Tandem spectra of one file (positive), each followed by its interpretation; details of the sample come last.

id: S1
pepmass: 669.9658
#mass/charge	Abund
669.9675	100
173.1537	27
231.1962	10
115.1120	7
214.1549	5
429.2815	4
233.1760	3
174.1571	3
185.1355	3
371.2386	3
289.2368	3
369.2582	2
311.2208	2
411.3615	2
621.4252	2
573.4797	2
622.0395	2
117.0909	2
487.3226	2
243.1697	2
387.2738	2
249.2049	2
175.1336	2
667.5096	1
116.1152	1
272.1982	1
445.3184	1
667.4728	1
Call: Low-mass fragments fit 173.1537 C10H21O2+, 117.0909 C6H13O2+, 115.1120 C7H15O+. No confident formula. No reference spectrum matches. Observed at 9.1 min.

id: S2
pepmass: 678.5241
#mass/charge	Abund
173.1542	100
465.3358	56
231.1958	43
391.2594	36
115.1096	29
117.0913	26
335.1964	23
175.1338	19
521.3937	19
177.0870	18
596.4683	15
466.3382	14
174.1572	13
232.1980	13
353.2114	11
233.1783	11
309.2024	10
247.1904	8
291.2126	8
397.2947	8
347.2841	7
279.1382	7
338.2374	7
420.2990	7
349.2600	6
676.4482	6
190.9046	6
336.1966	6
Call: Low-mass fragments fit 173.1542 C10H21O2+, 117.0913 C6H13O2+. No confident formula. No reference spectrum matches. Observed at 9.1 min.

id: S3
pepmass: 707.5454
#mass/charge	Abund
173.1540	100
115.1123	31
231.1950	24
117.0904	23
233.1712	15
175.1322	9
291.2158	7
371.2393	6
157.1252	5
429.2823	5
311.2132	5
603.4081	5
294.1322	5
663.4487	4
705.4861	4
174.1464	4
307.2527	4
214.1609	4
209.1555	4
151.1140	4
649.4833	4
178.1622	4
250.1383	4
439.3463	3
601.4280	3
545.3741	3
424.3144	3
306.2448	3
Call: Low-mass fragments fit 173.1540 C10H21O2+, 115.1123 C7H15O+. No confident formula. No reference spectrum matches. Observed at 9.3 min.

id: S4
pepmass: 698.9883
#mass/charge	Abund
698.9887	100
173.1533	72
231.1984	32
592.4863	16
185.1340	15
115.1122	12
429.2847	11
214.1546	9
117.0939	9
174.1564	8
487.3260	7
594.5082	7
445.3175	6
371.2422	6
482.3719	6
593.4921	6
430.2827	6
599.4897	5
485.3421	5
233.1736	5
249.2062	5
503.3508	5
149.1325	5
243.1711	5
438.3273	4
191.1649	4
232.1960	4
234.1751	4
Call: Low-mass fragments fit 149.1325 C11H17+, 115.1122 C7H15O+. No confident formula. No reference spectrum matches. Observed at 9.4 min.

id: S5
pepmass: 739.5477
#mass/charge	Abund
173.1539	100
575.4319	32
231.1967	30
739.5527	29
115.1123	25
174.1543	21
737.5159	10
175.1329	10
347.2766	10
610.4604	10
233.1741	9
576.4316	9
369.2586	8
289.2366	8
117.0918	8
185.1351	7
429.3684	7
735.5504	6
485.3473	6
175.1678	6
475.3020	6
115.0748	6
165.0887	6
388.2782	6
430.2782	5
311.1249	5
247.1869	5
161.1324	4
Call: Low-mass fragments fit 173.1539 C10H21O2+, 115.1123 C7H15O+. No confident formula. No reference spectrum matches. Observed at 9.5 min.

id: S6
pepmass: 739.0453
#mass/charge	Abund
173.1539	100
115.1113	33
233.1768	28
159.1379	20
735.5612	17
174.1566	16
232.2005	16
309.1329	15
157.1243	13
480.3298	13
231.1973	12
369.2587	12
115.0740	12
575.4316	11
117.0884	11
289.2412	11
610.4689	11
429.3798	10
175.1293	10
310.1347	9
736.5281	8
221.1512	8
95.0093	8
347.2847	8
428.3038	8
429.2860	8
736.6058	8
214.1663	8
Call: Low-mass fragments fit 173.1539 C10H21O2+, 159.1379 C9H19O2+. No confident formula. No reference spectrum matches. Observed at 9.6 min.

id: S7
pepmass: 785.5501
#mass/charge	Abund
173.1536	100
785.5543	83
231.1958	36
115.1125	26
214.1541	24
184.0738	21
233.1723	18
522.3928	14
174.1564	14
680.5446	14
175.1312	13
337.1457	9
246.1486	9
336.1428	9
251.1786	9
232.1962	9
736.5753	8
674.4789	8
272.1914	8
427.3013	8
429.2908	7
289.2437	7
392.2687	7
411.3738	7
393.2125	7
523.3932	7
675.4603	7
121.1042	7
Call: Low-mass fragments fit 173.1536 C10H21O2+, 115.1125 C7H15O+. No confident formula. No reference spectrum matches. Observed at 9.9 min.

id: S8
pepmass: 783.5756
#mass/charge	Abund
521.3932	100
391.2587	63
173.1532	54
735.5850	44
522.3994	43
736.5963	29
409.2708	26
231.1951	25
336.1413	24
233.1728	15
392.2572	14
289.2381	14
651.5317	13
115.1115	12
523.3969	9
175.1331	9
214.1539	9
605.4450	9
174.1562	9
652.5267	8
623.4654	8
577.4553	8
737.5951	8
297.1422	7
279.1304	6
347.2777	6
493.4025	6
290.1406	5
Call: Precursor loses C5H8O4 to 651.5317. No confident formula. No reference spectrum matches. Observed at 9.9 min.

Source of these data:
Organism or sample type: Atta texana
Instrument: maXis
Extract: dichloromethane-methanol (2:1)
Material: fungus garden
Setting: fungus garden layer B
Method: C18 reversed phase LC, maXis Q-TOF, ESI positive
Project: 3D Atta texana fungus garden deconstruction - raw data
